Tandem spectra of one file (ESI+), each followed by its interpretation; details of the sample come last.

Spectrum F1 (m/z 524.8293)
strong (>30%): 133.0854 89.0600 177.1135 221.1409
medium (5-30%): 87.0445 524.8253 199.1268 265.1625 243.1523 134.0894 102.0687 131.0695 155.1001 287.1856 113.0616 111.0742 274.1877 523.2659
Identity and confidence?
By mass alone: 89.0600 C4H9O2+, 87.0445 C4H7O2+. Possible markers: 89.0600 (polyethylene glycol unit). tR 3.6 min.

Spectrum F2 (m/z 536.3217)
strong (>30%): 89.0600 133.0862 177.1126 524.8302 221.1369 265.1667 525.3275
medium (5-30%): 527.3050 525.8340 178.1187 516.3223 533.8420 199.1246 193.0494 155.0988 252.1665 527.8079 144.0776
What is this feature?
By mass alone: 89.0600 C4H9O2+. Possible markers: 89.0600 (polyethylene glycol unit). tR 3.6 min.

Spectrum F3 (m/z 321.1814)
strong (>30%): 321.1802 [precursor] 303.1714 [C17H23N2O3+ (loss of H2O)] 168.1011 [C9H14NO2+] 150.0926 196.0963 [C10H14NO3+] 178.0860 [C10H12NO2+] 126.0916 [C7H12NO+] 136.0767 [C8H10NO+]
medium (5-30%): 275.1733 293.1877 [C16H25N2O3+ (loss of CO)] 108.0811 [C7H10N+] 215.1211 169.1038 83.0852 [C6H11+] 304.1819 233.1668 261.1639 151.0956
Best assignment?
Ion C17H25N2O4+, likely [M+H]+ of C17H24N2O4; structure open. tR 3.6 min.

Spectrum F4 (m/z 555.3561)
strong (>30%): 133.0855 89.0603 [C4H9O2+] 546.8434 555.3522 [precursor] 177.1115 [C8H17O4+] 547.3418 221.1394 [C10H21O5+]
medium (5-30%): 549.3151 295.6905 131.0712 [C6H11O3+] 134.0908 243.1519 538.3402 547.8452 339.7181 199.1263 553.3051 296.1941
What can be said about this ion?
Tentative composition C30H51O9+. A better scan would help confirm this. tR 3.6 min.

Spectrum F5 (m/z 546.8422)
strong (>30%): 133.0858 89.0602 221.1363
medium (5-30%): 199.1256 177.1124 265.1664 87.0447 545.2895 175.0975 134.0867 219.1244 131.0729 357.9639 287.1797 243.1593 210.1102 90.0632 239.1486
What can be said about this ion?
By mass alone: 89.0602 C4H9O2+, 87.0447 C4H7O2+. Possible markers: 89.0602 (polyethylene glycol unit). tR 3.6 min.

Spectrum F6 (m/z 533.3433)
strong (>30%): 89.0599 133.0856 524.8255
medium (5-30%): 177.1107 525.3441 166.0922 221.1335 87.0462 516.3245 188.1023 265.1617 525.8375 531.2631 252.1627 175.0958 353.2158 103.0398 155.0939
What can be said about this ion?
By mass alone: 103.0398 C4H7O3+, 89.0599 C4H9O2+. Possible markers: 89.0599 (polyethylene glycol unit). tR 3.6 min.

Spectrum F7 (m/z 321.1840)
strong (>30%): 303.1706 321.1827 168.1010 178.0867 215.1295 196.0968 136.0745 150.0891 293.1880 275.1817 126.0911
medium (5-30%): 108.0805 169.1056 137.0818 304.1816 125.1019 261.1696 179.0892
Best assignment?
Losses from the precursor: CO to 293.1880. By mass alone: 108.0805 C7H10N+. tR 3.6 min.

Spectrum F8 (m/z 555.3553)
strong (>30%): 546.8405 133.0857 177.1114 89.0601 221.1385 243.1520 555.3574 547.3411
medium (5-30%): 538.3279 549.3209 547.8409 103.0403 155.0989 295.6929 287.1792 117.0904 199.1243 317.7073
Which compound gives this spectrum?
Tentative composition C30H51O9+. A better scan would help confirm this. tR 3.7 min.

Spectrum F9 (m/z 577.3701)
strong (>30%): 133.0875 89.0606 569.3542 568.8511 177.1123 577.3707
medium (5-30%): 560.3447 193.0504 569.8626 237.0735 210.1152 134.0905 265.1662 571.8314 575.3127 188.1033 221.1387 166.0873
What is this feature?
Losses from the precursor: NH3 to 560.3447. By mass alone: 166.0873 C9H12NO2+, 89.0606 C4H9O2+. Possible markers: 89.0606 (polyethylene glycol unit). tR 3.7 min.

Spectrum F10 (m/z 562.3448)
strong (>30%): 133.0869 89.0607 [C4H9O2+] 177.1131 [C8H17O4+]
medium (5-30%): 243.1484 221.1436 560.3060 199.1273 553.8261 554.3338 155.1015 560.8122 562.3422 [precursor] 87.0448 [C4H7O2+] 309.1940 [C17H27NO4+•] 102.0685 80.0562 259.1598 545.3482
What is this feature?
Tentative composition C24H52NO13+. tR 3.7 min.
Structure candidates for C24H48O13 [M+NH4]+, most likely first: COC(=O)CCOCCOCCOCCOCCOCCOCCOCCOCCOCCOCCO (18%); CCOC(=O)COCCOCCOCCOCCOCCOCCOCCOCCOCCOCCO (in silico) (5%); not listed (77%)

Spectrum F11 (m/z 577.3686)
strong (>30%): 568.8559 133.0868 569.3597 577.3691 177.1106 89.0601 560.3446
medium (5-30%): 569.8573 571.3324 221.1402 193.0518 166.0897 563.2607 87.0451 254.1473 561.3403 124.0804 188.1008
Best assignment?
Losses from the precursor: NH3 to 560.3446. By mass alone: 89.0601 C4H9O2+. Possible markers: 89.0601 (polyethylene glycol unit). tR 3.7 min.

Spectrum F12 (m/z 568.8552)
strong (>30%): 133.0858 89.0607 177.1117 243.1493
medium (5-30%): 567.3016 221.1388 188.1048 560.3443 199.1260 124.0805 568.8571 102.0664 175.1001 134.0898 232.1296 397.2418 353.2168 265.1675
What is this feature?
By mass alone: 89.0607 C4H9O2+. Possible markers: 89.0607 (polyethylene glycol unit). tR 3.7 min.

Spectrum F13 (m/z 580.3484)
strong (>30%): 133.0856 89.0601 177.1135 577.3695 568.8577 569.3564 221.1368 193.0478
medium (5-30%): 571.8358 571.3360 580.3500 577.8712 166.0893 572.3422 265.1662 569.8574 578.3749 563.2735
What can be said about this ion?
By mass alone: 89.0601 C4H9O2+. Possible markers: 89.0601 (polyethylene glycol unit). tR 3.7 min.

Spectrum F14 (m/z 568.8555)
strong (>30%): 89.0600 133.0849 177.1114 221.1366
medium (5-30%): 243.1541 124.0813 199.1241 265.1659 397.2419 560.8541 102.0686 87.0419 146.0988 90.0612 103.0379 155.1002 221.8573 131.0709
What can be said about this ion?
By mass alone: 131.0709 C6H11O3+, 89.0600 C4H9O2+. Possible markers: 89.0600 (polyethylene glycol unit). tR 3.7 min.

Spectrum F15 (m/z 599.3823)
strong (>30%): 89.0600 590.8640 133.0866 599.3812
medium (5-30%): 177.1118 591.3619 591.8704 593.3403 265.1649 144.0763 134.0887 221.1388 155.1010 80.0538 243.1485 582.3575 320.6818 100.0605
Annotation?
Losses from the precursor: NH3 to 582.3575. By mass alone: 144.0763 C5H10N3O2+, 89.0600 C4H9O2+. Possible markers: 89.0600 (polyethylene glycol unit). tR 3.7 min.

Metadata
Organism: Homo sapiens
MS platform: maXis impact HD
Method: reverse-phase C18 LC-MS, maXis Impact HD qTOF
Material: stool (fecal swab)
Extract: 90% ethanol-water
Data set: American Gut Phase 1 - Metabolomics
Keywords: human, stool, fecal, metabolome
MassIVE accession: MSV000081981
